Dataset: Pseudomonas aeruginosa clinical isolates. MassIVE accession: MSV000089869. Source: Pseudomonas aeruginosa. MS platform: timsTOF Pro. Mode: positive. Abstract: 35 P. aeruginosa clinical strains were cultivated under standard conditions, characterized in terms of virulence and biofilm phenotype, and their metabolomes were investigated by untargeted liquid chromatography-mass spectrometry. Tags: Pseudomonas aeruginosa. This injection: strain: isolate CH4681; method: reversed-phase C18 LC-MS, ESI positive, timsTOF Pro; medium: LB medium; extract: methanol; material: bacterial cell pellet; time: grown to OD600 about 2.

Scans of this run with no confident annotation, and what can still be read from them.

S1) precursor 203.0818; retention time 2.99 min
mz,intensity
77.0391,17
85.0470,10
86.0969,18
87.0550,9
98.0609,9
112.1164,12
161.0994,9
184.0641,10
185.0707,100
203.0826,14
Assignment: Tentatively Vasicinone, O=c1c2ccccc2nc2n1CCC2O (C11H10N2O2, [M+H]+). Confidence 0.58.
Chance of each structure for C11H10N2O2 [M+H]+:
Vasicinone, O=c1c2ccccc2nc2n1CCC2O 0.58
something else 0.42

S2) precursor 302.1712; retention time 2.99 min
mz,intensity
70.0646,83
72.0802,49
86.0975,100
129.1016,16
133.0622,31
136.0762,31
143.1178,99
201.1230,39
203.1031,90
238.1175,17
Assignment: Fragments: 203.1031 C8H15N2O4+, 143.1178 C7H15N2O+, 72.0802 C4H10N+, 70.0646 C4H8N+. Best ion formula, uncertain: C13H24N3O5+. Confidence 0.61.
Chance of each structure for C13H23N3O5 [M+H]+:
Pro-Ser-Val, CC(C)C(NC(=O)C(CO)NC(=O)C1CCCN1)C(=O)O 0.21
something else 0.79

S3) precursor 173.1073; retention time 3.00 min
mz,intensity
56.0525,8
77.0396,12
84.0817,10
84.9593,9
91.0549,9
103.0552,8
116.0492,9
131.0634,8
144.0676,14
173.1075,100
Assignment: Assigned ions: 84.0817 C5H10N+, 77.0396 C6H5+. Best ion formula, uncertain: C11H13N2+. Confidence 0.87.

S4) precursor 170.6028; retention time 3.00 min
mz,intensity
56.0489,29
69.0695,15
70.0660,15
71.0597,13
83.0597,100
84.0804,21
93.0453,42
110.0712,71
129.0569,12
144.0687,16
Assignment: Unknown.

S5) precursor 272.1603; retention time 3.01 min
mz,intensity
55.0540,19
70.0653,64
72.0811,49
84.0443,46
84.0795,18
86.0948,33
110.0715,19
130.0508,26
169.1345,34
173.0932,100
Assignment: Peaks explained: 169.1345 C9H17N2O+, 84.0443 C4H6NO+, 72.0811 C4H10N+, 70.0653 C4H8N+. Likely formula C12H21N3O4 ([M+H]+, ion C12H22N3O4+). Confidence 0.80.
Chance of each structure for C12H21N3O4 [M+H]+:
Val-Pro-Gly, CC(C)C(N)C(=O)N1CCCC1C(=O)NCC(=O)O 0.21
Vazabitide A, CC(C)C(N)C(=O)NC(C(=O)O)C1CC(O)C2CN21 0.10
Pro-Val-Gly, CC(C)C(NC(=O)C1CCCN1)C(=O)NCC(=O)O 0.04
something else 0.65

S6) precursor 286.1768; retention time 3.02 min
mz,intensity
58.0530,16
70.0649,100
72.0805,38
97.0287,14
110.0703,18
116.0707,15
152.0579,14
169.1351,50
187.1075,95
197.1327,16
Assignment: Assigned ions: 187.1075 C8H15N2O3+, 70.0649 C4H8N+. Best ion formula, uncertain: C13H24N3O4+. Confidence 0.57.
Chance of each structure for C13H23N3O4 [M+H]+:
Val-Pro-Ala, CC(NC(=O)C1CCCN1C(=O)C(N)C(C)C)C(=O)O 0.05
COC(=O)CNC(=O)C1CCCN1C(=O)C(N)C(C)C (in silico) 0.05
something else 0.90

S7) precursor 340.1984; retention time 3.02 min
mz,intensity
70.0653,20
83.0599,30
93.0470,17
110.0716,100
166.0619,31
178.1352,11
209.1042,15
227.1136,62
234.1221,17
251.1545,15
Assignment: Peaks explained: 227.1136 C9H15N4O3+, 166.0619 C7H8N3O2+, 110.0716 C5H8N3+. Tentatively CCC(C)C(N)C(=O)NC(Cc1cnc[nH]1)C(=O)NC(C)C(=O)O or a related isomer (C15H25N5O4, [M+H]+). Confidence 0.52.
Chance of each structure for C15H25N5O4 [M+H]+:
CCC(C)C(N)C(=O)NC(Cc1cnc[nH]1)C(=O)NC(C)C(=O)O 0.46
CC(C)CC(N)C(=O)NC(Cc1cnc[nH]1)C(=O)NC(C)C(=O)O 0.04
something else 0.50

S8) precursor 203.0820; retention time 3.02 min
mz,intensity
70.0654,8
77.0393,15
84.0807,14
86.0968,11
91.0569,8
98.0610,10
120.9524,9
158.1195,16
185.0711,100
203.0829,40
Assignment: Fragment formulas: 185.0711 C11H9N2O+, 77.0393 C6H5+. Tentatively Vasicinone, O=c1c2ccccc2nc2n1CCC2O (C11H10N2O2, [M+H]+). Confidence 0.58.
Chance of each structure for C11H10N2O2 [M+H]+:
Vasicinone, O=c1c2ccccc2nc2n1CCC2O 0.58
something else 0.42
